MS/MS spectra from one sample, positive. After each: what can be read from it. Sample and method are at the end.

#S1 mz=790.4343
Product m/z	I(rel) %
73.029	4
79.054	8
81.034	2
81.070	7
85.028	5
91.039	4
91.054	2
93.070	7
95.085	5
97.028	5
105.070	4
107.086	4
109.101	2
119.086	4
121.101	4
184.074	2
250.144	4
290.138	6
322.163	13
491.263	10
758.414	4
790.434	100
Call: Small ions: 121.101 C9H13+, 119.086 C9H11+, 109.101 C8H13+, 107.086 C8H11+, 105.070 C8H9+, 97.028 C5H5O2+, 95.085 C7H11+, 93.070 C7H9+, 91.054 C7H7+, 91.039 C3H7O3+, 85.028 C4H5O2+, 81.070 C6H9+, 81.034 C5H5O+, 79.054 C6H7+, 73.029 C3H5O2+. Often a marker: 91.054 (benzyl or tropylium); isomers are possible. Retention 11.9 min.

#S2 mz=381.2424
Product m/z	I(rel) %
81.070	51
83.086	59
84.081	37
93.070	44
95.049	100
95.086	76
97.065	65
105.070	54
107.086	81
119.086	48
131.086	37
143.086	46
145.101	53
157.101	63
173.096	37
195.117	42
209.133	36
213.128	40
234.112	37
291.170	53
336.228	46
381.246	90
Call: Small ions: 157.101 C12H13+, 145.101 C11H13+, 143.086 C11H11+, 131.086 C10H11+, 119.086 C9H11+, 107.086 C8H11+, 105.070 C8H9+, 97.065 C6H9O+, 95.086 C7H11+, 95.049 C6H7O+, 93.070 C7H9+, 84.081 C5H10N+, 83.086 C6H11+, 81.070 C6H9+. Often a marker: 84.081 (lysine or pipecolate immonium); isomers are possible. Retention 12.2 min.

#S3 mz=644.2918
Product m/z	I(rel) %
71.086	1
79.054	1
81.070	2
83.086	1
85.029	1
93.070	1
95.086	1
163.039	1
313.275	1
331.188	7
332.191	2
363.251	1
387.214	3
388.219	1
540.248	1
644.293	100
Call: Small ions: 95.086 C7H11+, 93.070 C7H9+, 85.029 C4H5O2+, 83.086 C6H11+, 81.070 C6H9+, 79.054 C6H7+, 71.086 C5H11+. Retention 15.5 min.

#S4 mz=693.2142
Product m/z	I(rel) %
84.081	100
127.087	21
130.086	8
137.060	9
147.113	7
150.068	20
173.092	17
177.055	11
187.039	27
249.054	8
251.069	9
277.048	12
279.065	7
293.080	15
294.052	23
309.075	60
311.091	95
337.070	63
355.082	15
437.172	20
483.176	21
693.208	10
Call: Small ions: 173.092 C7H13N2O3+, 147.113 C6H15N2O2+, 130.086 C6H12NO2+, 127.087 C6H11N2O+, 84.081 C5H10N+. Often a marker: 84.081 (lysine or pipecolate immonium); isomers are possible. Formula candidates: C28H41N2O16S+, score 0.23. Retention 15.6 min.

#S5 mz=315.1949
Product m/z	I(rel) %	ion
78.970	4
95.049	9	C6H7O+
107.086	6	C8H11+
133.064	5	C9H9O+
135.080	21	C9H11O+
159.117	6	C12H15+
173.132	5	C13H17+
177.091	10	C11H13O2+ (piece *C=CC(C)=CC=CC(C)=CC(=O)O)
197.181	5
259.132	10	C16H19O3+
287.163	7
315.195	100	C20H27O3+ (precursor)
Call: [M+H]+ of C20H26O3, probably 4-Oxoretinoic acid, CC(C=CC1=C(C)C(=O)CCC1(C)C)=CC=CC(C)=CC(=O)O. Likely class: Prenol lipids. Retention 14.8 min.
Chance of each structure for C20H26O3 [M+H]+: 4-Oxoretinoic acid, CC(C=CC1=C(C)C(=O)CCC1(C)C)=CC=CC(C)=CC(=O)O 75%; other 25%

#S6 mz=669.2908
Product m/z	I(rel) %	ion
210.114	6	C14H14N2+•
211.124	5	C14H15N2+
223.123	6	C15H15N2+
224.130	10	C15H16N2+•
225.139	47	C15H17N2+
226.146	10	C15H18N2+•
239.118	6	C15H15N2O+
239.155	13	C16H19N2+
249.139	6	C17H17N2+
267.149	38	C17H19N2O+
269.128	5	C16H17N2O2+
270.136	6	C16H18N2O2+•
285.159	12	C17H21N2O2+
293.128	8	C18H17N2O2+
321.160	8	C20H21N2O2+
339.171	12	C20H23N2O3+
609.266	6
626.275	24
627.283	10	C35H39N4O7+
637.267	17	C36H37N4O7+
651.279	18	C37H39N4O7+
669.293	100	C37H41N4O8+ (precursor)
Call: Ion formula probably C37H41N4O8+. Retention 14.0 min.

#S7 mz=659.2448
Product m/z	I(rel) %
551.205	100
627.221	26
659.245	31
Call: Formula candidates: C35H40NaO11+, score 0.19. Retention 14.1 min.

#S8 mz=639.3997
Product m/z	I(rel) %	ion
81.070	2	C6H9+
333.204	4	C18H30NaO4+
383.220	2	C22H32NaO4+
475.280	3	C29H40NaO4+
489.297	4	C30H42NaO4+
533.326	3
547.338	5	C33H48NaO5+
561.247	2
579.297	3
581.360	27
607.292	2
621.266	2
639.404	100	C40H56NaO5+ (precursor)
Call: Ion C40H56NaO5+, likely [M+Na]+ of C40H56O5; structure open. This ion alone may not settle the call. Retention 13.9 min.

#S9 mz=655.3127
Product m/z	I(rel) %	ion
211.123	6	C14H15N2+
223.124	8	C15H15N2+
224.131	11	C15H16N2+•
225.139	6	C15H17N2+
237.139	11	C16H17N2+
238.146	10
239.154	19	C16H19N2+
251.154	9	C17H19N2+
423.256	8
495.275	9
505.261	7
509.289	9
523.307	22
524.315	18
551.301	96
566.291	8	C36H40NO5+
568.305	10	C36H42NO5+
579.296	6	C35H39N4O4+
595.293	27	C35H39N4O5+
611.323	100	C36H43N4O5+
637.302	31	C37H41N4O6+
655.309	46	C37H43N4O7+ (precursor)
Call: [M+H]+ of C37H42N4O7; best candidate, uncertain: C=Cc1c(C)c2[nH]c1=CC1=NC(=CC3=NC4C(=C5N=C(C=2)C(C)C5CCC(=O)OCC)C(O)(C(=O)OC)OC(=O)C4C3C)C(CC)=C1C. Likely class: Tetrapyrroles and derivatives. Retention 11.7 min.
Chance of each structure for C37H42N4O7 [M+H]+: C=Cc1c(C)c2[nH]c1=CC1=NC(=CC3=NC4C(=C5N=C(C=2)C(C)C5CCC(=O)OCC)C(O)(C(=O)OC)OC(=O)C4C3C)C(CC)=C1C 54%; C=Cc1c2[nH]c(c1C)C=C1NC(=C(C(=O)C(=O)OC)c3[nH]c(c(C)c3C(=O)OC)C=c3[nH]c(c(C)c3CC)=C2)C(CCC(=O)OC)C1C 5%; other 41%

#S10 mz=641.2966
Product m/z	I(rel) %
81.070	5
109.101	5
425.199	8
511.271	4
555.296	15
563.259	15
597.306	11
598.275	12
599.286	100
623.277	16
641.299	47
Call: Precursor loses C2H2O to 599.286, CO2 to 597.306, C3H2O3 to 555.296. Small ions: 81.070 C6H9+. Retention 14.3 min.

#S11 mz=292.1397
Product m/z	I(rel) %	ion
136.062	100	C5H6N5+
219.124	8	C11H15N4O+
247.144	6
248.150	22	C12H18N5O+
292.140	53	C13H18N5O3+ (precursor)
Call: Ion C13H18N5O3+, likely [M+H]+ of C13H17N5O3; structure open. Retention 13.6 min.

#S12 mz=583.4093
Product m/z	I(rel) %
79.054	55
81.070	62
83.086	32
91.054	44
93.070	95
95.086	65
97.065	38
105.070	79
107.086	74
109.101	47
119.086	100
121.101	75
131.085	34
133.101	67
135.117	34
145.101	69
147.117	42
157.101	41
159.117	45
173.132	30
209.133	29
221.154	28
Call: Small ions: 173.132 C13H17+, 159.117 C12H15+, 157.101 C12H13+, 147.117 C11H15+, 145.101 C11H13+, 135.117 C10H15+, 133.101 C10H13+, 131.085 C10H11+, 121.101 C9H13+, 119.086 C9H11+, 109.101 C8H13+, 107.086 C8H11+, 105.070 C8H9+, 97.065 C6H9O+, 95.086 C7H11+, 93.070 C7H9+, 91.054 C7H7+, 83.086 C6H11+, 81.070 C6H9+, 79.054 C6H7+. Often a marker: 91.054 (benzyl or tropylium); isomers are possible. Formula candidates: C35H55N2O5+, score 0.48. Retention 14.3 min.

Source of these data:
Species: Solanum lycopersicum
Mass spectrometer: Q Exactive
Sample metadata: material: Leaves; method: Scherzo column, positive ESI, Q Exactive; extract: methanol-water (1:1)
Data set: Tomato Endophyte Positive Mode
